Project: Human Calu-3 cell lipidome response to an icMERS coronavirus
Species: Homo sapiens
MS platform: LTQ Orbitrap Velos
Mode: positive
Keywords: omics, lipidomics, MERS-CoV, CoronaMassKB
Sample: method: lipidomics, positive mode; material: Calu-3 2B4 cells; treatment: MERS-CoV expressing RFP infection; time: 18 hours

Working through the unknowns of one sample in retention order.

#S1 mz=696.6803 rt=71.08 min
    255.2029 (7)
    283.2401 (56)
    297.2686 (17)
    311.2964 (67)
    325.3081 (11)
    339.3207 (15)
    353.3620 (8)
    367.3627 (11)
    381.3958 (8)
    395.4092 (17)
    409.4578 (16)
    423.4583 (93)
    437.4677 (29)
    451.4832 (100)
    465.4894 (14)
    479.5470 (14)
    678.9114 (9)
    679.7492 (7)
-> Tentative composition C44H90NO4+. A better scan would help confirm this.

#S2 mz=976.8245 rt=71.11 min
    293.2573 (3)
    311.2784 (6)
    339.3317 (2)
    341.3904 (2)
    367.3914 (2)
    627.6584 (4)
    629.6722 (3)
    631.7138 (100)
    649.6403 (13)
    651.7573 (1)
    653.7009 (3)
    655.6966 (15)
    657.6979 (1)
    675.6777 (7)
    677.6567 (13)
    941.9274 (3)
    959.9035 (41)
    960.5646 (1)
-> Tentative composition C63H110NO6+.

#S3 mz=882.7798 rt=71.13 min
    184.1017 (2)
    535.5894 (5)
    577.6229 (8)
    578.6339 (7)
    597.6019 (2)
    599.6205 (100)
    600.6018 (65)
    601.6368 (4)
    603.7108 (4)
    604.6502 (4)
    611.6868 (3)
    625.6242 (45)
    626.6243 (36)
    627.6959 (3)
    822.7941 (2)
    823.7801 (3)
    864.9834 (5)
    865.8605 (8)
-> Tentative composition C57H104NO5+. A better scan would help confirm this.

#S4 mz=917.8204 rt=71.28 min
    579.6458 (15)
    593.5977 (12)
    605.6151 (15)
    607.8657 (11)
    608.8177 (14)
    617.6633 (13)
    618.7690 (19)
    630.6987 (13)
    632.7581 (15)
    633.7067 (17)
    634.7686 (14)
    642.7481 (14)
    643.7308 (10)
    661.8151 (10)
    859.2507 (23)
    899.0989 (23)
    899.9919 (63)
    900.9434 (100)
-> Tentative composition C57H109N2O6+. A better scan would help confirm this.

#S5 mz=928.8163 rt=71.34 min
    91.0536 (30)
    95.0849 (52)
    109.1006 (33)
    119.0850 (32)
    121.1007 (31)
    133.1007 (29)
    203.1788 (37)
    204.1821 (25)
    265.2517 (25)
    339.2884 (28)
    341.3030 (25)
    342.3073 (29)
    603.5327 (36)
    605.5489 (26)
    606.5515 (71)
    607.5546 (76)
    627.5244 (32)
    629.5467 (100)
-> Tentative composition C59H108NO6+.

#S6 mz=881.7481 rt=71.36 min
    577.6324 (11)
    578.6687 (3)
    579.6446 (5)
    580.6390 (7)
    581.6404 (6)
    582.6731 (2)
    597.6092 (6)
    599.6085 (100)
    600.5897 (4)
    603.6161 (6)
    605.6815 (2)
    606.6787 (3)
    607.6557 (3)
    608.6736 (2)
    625.5901 (56) <C43H77O2+>
    626.6063 (2)
    627.6320 (4)
    863.9124 (2)
-> Ion C55H102NaO6+, likely [M+Na]+ of C55H102O6; structure open. Class: Glycerolipids. A better scan would help confirm this.

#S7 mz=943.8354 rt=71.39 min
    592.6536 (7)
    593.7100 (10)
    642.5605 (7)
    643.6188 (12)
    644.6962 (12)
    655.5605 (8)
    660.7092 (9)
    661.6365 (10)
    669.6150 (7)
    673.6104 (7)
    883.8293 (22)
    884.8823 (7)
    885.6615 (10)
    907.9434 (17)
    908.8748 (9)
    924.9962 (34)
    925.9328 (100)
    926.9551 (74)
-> Composition C59H111N2O6+; not identified further. Another ion of the same compound would help confirm this.

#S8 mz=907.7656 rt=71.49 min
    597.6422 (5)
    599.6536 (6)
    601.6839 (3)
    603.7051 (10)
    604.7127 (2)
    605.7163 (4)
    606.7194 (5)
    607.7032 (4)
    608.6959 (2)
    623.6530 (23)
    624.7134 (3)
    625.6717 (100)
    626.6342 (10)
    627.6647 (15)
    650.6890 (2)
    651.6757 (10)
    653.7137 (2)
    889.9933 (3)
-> Composition C57H104NaO6+; not identified further. A better scan would help confirm this.

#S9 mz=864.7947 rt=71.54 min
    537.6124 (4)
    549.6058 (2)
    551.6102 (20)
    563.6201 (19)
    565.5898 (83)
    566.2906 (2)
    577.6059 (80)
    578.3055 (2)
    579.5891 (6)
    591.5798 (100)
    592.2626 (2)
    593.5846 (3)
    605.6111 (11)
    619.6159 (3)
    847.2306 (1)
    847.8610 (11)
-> Tentative composition C54H106NO6+. A better scan would help confirm this.

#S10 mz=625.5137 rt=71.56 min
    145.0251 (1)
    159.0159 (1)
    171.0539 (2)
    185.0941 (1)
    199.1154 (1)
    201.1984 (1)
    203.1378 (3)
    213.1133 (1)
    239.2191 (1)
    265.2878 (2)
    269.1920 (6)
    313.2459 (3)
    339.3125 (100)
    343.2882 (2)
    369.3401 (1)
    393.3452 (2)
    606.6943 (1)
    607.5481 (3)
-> Composition C41H69O4+; not identified further. A better scan would help confirm this. Much of the strong signal is not assigned to this ion.

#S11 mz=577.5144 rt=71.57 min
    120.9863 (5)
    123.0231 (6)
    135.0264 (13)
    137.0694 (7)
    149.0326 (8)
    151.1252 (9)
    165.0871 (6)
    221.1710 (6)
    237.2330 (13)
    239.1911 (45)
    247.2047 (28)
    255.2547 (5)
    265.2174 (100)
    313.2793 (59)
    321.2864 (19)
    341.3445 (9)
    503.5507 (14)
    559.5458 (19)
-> Tentative composition C37H69O4+. A better scan would help confirm this.

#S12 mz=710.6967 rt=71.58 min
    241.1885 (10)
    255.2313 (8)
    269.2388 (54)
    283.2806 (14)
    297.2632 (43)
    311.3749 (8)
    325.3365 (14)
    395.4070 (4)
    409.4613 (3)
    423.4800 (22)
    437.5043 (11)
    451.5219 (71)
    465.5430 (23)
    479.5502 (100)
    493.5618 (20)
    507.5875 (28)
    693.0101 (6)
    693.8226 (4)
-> Tentative composition C45H92NO4+. A better scan would help confirm this. Much of the strong signal is not assigned to this ion.

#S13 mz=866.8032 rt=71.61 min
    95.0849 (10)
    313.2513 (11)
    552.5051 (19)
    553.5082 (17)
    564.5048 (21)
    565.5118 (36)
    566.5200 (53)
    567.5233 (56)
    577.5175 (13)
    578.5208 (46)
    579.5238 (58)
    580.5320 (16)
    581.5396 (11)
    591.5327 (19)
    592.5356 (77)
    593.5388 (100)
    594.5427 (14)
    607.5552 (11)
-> Tentative composition C54H106NO6+. What was isolated is the M+2 isotope of that ion.

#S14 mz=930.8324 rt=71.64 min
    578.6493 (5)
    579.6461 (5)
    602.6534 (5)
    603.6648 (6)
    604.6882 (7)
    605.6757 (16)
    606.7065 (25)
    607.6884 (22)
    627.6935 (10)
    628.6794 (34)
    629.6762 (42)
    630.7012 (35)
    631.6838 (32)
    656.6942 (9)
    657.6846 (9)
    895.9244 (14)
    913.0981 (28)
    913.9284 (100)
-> Tentative composition C59H110NO6+. What was isolated is the M+2 isotope of that ion.

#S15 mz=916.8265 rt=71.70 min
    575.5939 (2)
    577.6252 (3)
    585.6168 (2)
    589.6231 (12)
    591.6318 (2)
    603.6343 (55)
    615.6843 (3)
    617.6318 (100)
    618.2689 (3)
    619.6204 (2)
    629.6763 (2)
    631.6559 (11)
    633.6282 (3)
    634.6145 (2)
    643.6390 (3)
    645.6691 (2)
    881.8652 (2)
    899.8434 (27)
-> Tentative composition C58H110NO6+.
